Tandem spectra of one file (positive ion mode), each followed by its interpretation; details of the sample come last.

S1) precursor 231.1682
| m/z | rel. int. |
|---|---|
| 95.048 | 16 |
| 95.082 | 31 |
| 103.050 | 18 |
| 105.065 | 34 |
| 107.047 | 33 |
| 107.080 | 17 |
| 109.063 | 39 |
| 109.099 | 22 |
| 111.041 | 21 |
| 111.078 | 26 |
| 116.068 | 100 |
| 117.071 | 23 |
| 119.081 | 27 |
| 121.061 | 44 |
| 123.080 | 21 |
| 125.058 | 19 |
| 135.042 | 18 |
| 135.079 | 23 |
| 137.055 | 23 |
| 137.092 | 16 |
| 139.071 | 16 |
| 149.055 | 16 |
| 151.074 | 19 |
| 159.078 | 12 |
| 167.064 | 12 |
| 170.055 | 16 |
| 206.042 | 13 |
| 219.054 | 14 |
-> Fragments with one fitting formula: 119.081 C4H11N2O2+, 105.065 C3H9N2O2+, 103.050 C3H7N2O2+. Retention 1.2 min.

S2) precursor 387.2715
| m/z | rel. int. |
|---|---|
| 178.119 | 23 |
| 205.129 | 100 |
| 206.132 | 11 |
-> Ion formula probably C20H36N4NaO2+. Another ion of the same compound would help confirm this. Some main peaks are unassigned, so the spectrum may be mixed. Retention 3.5 min.

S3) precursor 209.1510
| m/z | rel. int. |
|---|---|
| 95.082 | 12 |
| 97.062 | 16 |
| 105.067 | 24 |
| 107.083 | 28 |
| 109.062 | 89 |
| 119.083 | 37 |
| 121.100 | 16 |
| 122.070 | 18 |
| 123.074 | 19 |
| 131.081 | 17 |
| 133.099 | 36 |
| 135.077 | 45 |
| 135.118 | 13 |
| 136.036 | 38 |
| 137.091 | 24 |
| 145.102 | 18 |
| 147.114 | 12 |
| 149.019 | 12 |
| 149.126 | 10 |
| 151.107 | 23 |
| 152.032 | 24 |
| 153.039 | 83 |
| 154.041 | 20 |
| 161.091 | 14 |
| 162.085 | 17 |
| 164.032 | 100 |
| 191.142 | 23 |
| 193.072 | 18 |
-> Ion formula probably C11H22NaO2+. Retention 3.9 min.

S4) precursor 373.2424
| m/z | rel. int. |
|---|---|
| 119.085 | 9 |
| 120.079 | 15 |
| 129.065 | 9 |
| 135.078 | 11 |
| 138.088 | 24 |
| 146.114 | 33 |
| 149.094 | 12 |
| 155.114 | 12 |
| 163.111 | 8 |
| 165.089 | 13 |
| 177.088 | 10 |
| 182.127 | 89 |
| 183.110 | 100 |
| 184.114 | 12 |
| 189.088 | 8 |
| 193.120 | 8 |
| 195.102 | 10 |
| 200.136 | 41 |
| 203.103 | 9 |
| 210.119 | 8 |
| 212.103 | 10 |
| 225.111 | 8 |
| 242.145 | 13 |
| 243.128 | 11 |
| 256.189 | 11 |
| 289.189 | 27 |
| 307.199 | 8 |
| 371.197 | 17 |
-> Fragments with one fitting formula: 129.065 C5H9N2O2+, 119.085 C9H11+. Retention 3.0 min.

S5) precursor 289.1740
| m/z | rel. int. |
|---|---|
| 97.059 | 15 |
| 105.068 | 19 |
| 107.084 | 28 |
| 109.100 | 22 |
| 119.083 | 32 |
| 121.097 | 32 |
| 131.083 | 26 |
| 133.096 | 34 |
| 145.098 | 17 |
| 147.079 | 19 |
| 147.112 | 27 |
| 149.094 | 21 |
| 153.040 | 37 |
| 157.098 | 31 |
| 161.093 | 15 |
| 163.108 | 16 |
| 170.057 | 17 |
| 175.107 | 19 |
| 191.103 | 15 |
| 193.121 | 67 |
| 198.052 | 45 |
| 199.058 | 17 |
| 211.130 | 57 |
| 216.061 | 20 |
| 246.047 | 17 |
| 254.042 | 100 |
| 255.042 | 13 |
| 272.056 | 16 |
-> Fragments with one fitting formula: 147.112 C6H15N2O2+, 121.097 C4H13N2O2+. Retention 3.0 min.

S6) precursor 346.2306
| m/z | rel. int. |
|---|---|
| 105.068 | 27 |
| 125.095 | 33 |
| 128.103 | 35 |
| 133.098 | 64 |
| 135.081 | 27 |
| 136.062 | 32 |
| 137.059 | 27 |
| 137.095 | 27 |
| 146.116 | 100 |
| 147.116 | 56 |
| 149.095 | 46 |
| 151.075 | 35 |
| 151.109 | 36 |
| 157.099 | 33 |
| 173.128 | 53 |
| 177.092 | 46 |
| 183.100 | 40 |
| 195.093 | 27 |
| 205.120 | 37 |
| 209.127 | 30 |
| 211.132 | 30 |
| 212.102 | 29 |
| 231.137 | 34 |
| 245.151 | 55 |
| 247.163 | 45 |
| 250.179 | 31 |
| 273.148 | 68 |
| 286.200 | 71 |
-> Fragments with one fitting formula: 147.116 C11H15+, 136.062 C5H6N5+. Often a marker: 136.062 (protonated adenine); isomers are possible. Retention 3.2 min.

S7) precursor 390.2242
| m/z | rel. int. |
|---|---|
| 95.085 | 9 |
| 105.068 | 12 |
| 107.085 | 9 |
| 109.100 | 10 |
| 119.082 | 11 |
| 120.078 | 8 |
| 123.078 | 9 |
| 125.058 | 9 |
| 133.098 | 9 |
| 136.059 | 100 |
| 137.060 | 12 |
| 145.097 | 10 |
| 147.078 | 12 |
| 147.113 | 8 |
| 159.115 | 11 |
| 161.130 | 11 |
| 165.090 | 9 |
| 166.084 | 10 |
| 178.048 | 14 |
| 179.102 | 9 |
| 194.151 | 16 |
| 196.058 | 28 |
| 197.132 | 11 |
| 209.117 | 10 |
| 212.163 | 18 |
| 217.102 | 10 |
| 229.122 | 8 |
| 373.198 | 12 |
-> Losses from the precursor: NH3 to 373.198. Fragments with one fitting formula: 147.113 C6H15N2O2+, 107.085 C8H11+, 95.085 C7H11+. Retention 3.2 min.

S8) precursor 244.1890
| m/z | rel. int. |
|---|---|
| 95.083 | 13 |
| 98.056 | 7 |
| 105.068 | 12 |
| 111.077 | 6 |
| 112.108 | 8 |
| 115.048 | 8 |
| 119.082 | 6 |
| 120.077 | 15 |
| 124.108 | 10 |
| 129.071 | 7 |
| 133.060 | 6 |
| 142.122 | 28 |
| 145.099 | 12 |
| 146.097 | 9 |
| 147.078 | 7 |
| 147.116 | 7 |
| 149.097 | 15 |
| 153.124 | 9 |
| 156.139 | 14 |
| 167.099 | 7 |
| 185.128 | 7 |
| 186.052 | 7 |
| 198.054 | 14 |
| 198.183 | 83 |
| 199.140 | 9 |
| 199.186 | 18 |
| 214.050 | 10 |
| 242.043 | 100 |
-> Ion formula probably C13H26NO3+. A better scan would help confirm this. Retention 3.4 min.

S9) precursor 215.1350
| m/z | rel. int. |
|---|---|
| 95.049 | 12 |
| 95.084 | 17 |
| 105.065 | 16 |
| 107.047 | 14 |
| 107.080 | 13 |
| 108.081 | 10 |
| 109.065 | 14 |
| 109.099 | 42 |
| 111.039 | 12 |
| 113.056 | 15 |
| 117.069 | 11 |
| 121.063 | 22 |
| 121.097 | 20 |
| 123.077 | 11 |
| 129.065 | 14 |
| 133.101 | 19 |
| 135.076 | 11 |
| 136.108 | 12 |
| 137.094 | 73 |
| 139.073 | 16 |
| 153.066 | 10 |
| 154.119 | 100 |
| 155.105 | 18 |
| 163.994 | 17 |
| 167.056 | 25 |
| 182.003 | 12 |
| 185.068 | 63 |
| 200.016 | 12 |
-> Fragments with one fitting formula: 121.097 C4H13N2O2+, 105.065 C3H9N2O2+. Retention 2.8 min.

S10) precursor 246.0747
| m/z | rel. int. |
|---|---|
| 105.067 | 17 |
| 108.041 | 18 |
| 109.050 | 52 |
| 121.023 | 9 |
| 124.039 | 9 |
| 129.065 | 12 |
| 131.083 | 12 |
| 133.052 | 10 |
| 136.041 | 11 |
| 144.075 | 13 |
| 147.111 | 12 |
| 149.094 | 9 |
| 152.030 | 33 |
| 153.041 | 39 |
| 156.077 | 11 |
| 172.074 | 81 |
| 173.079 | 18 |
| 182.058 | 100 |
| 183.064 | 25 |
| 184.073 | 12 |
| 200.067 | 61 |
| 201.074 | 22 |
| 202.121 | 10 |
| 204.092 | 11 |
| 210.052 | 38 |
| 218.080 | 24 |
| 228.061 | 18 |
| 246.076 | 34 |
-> Losses from the precursor: CO to 218.080, CH2O2 + H2O to 182.058, C2H2O3 to 172.074. Fragments with one fitting formula: 124.039 C6H6NO2+. Retention 3.5 min.

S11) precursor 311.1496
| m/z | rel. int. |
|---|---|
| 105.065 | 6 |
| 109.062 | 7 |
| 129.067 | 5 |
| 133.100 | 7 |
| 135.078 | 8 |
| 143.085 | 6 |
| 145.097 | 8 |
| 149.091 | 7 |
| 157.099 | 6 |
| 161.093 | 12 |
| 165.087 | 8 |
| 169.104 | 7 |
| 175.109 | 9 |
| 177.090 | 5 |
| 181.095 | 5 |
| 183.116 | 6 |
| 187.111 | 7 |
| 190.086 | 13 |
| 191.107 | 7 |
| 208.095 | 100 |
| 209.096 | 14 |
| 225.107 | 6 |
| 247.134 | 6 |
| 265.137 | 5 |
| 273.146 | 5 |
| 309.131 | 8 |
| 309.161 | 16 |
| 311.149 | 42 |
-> Ion formula probably C16H23O6+. A better scan would help confirm this. Retention 3.0 min.
Peaks: 311.149: C16H23O6+ (precursor); 191.107: C12H15O2+; 187.111: C13H15O+; 177.090: C11H13O2+; 143.085: C11H11+

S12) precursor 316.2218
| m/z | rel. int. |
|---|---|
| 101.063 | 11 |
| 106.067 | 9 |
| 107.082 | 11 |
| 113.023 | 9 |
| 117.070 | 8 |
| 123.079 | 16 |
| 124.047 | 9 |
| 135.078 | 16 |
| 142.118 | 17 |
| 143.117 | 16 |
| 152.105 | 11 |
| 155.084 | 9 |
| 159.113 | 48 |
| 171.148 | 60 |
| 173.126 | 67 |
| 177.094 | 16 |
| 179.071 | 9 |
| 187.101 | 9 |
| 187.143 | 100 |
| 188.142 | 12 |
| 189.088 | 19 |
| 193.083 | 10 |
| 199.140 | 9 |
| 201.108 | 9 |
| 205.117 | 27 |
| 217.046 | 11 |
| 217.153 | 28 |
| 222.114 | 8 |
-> Fragments with one fitting formula: 159.113 C7H15N2O2+, 113.023 C5H5O3+. Retention 2.1 min.

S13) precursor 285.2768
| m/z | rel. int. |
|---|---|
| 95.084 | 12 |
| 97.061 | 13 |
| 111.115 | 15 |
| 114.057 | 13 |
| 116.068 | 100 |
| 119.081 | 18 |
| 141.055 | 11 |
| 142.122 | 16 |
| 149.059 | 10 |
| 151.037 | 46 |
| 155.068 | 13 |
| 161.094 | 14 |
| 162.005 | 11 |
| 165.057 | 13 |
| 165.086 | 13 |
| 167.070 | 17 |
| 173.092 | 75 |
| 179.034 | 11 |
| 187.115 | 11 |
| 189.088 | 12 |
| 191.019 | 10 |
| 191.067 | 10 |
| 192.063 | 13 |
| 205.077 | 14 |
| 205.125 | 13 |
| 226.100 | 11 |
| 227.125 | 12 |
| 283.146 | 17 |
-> Unknown. Retention 1.1 min.

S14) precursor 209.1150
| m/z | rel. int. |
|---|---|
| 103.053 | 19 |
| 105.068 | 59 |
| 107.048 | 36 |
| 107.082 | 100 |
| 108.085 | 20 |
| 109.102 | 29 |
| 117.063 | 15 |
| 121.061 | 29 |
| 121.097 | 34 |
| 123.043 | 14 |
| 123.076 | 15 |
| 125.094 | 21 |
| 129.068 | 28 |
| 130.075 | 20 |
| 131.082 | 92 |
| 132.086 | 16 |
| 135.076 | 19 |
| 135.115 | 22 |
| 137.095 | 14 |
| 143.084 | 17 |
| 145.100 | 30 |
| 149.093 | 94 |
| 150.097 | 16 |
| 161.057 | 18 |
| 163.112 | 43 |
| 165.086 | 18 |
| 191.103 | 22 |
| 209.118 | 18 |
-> Ion formula probably C10H18NaO3+. Retention 2.7 min.
Peaks: 191.103: C10H16NaO2+ (loss of H2O); 149.093: C8H14NaO+ (loss of C2H4O2); 137.095: C9H13O+ (loss of CH5NaO2); 125.094: C6H14NaO+ (loss of C4H4O2); 109.102: C8H13+

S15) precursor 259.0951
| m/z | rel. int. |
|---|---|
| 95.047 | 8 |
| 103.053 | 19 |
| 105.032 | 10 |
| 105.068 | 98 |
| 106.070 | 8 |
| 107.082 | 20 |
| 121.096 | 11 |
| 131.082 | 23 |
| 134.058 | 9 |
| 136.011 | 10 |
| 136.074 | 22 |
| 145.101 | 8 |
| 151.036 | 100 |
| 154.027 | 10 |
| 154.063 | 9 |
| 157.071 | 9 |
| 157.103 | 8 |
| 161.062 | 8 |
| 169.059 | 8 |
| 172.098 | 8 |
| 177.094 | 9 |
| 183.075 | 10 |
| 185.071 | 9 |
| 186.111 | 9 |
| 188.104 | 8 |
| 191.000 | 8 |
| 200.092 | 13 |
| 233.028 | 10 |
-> Ion formula probably C15H15O4+. A better scan would help confirm this. Some main peaks are unassigned, so the spectrum may be mixed. Retention 3.9 min.

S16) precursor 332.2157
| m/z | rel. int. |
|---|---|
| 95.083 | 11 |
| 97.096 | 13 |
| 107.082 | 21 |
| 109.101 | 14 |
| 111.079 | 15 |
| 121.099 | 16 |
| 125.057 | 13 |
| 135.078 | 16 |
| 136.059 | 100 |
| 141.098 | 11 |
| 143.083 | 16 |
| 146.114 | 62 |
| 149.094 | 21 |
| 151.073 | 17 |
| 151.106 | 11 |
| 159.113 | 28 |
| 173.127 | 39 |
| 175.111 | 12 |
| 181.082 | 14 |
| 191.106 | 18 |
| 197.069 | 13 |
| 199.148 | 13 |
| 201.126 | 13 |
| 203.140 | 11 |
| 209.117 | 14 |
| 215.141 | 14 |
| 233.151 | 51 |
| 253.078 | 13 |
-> Fragments with one fitting formula: 109.101 C8H13+. Retention 3.1 min.

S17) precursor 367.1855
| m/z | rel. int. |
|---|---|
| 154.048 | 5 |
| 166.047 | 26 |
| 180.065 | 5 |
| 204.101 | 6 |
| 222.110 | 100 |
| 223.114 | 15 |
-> Ion formula probably C18H27N2O6+. A better scan would help confirm this. Retention 3.9 min.
Peaks: 204.101: C12H14NO2+; 180.065: C9H10NO3+

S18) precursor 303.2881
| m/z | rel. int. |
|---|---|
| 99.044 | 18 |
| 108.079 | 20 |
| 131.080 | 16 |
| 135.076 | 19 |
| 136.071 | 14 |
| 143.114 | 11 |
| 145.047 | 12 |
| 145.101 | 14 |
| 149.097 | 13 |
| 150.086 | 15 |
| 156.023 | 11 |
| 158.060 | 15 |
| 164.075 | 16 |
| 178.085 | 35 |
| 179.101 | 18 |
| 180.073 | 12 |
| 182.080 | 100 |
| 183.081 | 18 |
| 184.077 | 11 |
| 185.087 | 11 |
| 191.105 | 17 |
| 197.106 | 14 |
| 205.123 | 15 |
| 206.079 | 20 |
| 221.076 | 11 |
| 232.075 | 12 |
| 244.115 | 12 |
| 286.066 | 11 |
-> Fragments with one fitting formula: 99.044 C5H7O2+. Retention 2.1 min.

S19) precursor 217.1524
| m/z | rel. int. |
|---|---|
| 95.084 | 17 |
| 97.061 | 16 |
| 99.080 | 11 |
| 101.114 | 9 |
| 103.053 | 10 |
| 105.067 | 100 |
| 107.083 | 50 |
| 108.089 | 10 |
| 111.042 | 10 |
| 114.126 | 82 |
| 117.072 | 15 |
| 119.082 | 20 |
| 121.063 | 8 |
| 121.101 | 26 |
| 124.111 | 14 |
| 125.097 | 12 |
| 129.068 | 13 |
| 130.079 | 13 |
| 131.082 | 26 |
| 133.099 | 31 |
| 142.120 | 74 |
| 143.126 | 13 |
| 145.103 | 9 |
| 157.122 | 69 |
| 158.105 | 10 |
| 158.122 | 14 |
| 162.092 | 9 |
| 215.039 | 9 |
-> Losses from the precursor: C2H5NO2 to 142.120. Fragments with one fitting formula: 124.111 C8H14N+. Retention 3.2 min.

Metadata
Organism: Atta texana
Instrument: maXis
Sample metadata: method: C18 reversed phase LC, maXis Q-TOF, ESI positive; material: fungus garden; setting: fungus garden layer A; extract: dichloromethane-methanol (2:1)
Project: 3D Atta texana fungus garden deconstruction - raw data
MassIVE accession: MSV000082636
